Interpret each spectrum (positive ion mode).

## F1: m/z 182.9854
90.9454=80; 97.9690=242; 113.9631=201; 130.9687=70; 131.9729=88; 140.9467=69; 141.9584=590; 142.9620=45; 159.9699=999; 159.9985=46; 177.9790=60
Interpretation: Likely inorganic or metal-containing ion. Retention 46 s.

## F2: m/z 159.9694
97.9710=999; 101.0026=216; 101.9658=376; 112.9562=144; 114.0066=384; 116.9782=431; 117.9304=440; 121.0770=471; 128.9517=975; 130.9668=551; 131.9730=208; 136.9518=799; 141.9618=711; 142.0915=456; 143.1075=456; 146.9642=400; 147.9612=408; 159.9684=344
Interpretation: Tentative composition C4H2NO4S+. A better scan would help confirm this. Some main peaks are unassigned, so the spectrum may be mixed. Retention 47 s.

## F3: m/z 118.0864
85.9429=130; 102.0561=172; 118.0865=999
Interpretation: Tentative composition C5H12NO2+. Retention 52 s.
Assigned peaks: m/z 118.0865 precursor | m/z 102.0561 C4H8NO2+ (CH4 lost)

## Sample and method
Sample origin: Homo sapiens
Instrument: maXis
Sample: material: skin swab, Armpit; method: C18 positive ESI, maXis Q-TOF; clinical group: healthy; treatment: common beauty products applied; time: week 5
Project: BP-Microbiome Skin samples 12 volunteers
